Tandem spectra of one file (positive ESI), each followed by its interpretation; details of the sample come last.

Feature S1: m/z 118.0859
53.937;7.1
56.048;21.2 <C3H6N+ (C2H6O2 lost)>
58.064;100.0 <C3H8N+ (C2H4O2 lost)>
Assignment: The ion is C5H12NO2+. Confidence 0.99. RT = 0.1 min

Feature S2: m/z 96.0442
50.014;39.8
51.022;100.0 <C4H3+ (CH3NO lost)>
52.017;39.8 <C3H2N+ (C2H4O lost)>
53.003;47.7 <C3HO+ (C2H5N lost)>
55.933;75.7
56.942;9.9
Assignment: Likely formula C5H5NO ([M+H]+, ion C5H6NO+). Confidence 0.86. RT = 0.4 min.
Candidates for C5H5NO [M+H]+, with the chance of each: 2-Pyridone, O=c1cccc[nH]1 (0.34) | pyran-4-imine, N=c1ccocc1 (0.06) | 4-Pyridinol, O=c1cc[nH]cc1 (0.05) | 3-hydroxypyridine, Oc1cccnc1 (0.03) | not listed (0.52)

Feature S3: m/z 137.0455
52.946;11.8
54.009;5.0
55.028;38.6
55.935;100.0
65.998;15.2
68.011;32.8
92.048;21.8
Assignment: Tentative composition C5H5N4O+. Much of the strong signal is not assigned to this ion. RT = 0.5 min

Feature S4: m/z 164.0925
53.012;23.6 <C2HN2+ (C5H9N3 lost)>
54.019;9.5
55.019;8.2
65.014;13.5 <C3HN2+ (C4H9N3 lost)>
66.021;100.0
67.027;23.2 <C3H3N2+ (C4H7N3 lost)>
76.004;8.3
77.013;14.3 <C4HN2+ (C3H9N3 lost)>
79.028;10.3 <C4H3N2+ (C3H7N3 lost)>
82.050;9.7
92.023;10.7 <C4H2N3+ (C3H8N2 lost)>
93.030;9.8
94.024;9.1
121.046;8.8
Assignment: [M+H]+ of C7H9N5; best candidate, uncertain: 6-dimethylaminopurine, CN(C)c1ncnc2nc[nH]c12. Confidence 0.54. RT = 0.5 min.
Candidates for C7H9N5 [M+H]+, with the chance of each: 6-dimethylaminopurine, CN(C)c1ncnc2nc[nH]c12 (0.54) | not listed (0.46)

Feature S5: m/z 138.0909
51.023;100.0 <C4H3+ (C4H9NO lost)>
52.951;6.6
53.002;15.0 <C3HO+ (C5H11N lost)>
53.037;19.1 <C4H5+ (C4H7NO lost)>
55.016;25.5 <C3H3O+ (C5H9N lost)>
55.933;16.2
60.985;15.0
62.015;21.0
65.936;32.7
67.934;6.2
78.061;7.9
81.031;10.8
94.066;15.4 <C6H8N+ (C2H4O lost)>
95.049;7.5 <C6H7O+ (C2H5N lost)>
Assignment: [M+H]+ of C8H11NO; a weak lead is Tyramine, NCCc1ccc(O)cc1 or something close to it. Confidence 0.65. RT = 0.6 min.
Candidates for C8H11NO [M+H]+, with the chance of each: Tyramine, NCCc1ccc(O)cc1 (0.43) | 4-Methoxybenzylamine, COc1ccc(CN)cc1 (0.04) | 2-(furan-2-yl)pyrrolidine, c1coc(C2CCCN2)c1 (0.03) | not listed (0.50)

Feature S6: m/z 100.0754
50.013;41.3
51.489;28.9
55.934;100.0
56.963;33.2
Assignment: Tentative composition C5H10NO+. Much of the strong signal is not assigned to this ion. RT = 0.7 min

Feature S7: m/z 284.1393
65.036;13.9
68.049;35.1 <C4H6N+>
77.038;22.3 <C6H5+>
80.048;21.8 <C5H6N+>
82.063;14.2 <C5H8N+>
91.054;100.0 <C7H7+ (C9H11N3O2 lost)>
104.049;16.3 <C7H6N+ (C9H12N2O2 lost)>
105.032;20.2
109.076;24.6 <C6H9N2+ (C10H9NO2 lost)>
118.064;14.6 <C8H8N+ (C8H10N2O2 lost)>
119.067;15.5
120.080;17.7 <C8H10N+ (C8H8N2O2 lost)>
130.065;13.2 <C9H8N+ (C7H10N2O2 lost)>
133.051;13.8
Assignment: Likely formula C16H17N3O2 ([M+H]+, ion C16H18N3O2+). Confidence 0.77. RT = 0.7 min

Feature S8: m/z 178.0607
51.011;63.3
52.009;26.0
53.029;11.1
54.021;100.0
55.005;18.0
55.020;14.6
56.000;9.5
63.012;24.8
66.020;35.9
67.028;26.1 <C3H3N2+ (C5H5NO2 lost)>
77.024;17.3
79.024;29.3
81.028;23.3
95.042;11.0
Assignment: Tentative composition C8H8N3O2+. This scan alone may not settle the call. Confidence 0.72. RT = 0.8 min

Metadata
Organism or sample type: Antarctic bacteria
MS platform: Agilent QTOF
Preparation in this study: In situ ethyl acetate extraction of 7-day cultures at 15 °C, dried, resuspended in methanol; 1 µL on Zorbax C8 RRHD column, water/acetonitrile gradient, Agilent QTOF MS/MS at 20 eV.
Medium: M2
Title: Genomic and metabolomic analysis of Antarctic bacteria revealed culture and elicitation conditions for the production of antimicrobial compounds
Tags: Metabolome, Antarctic, Bacteria
Accession: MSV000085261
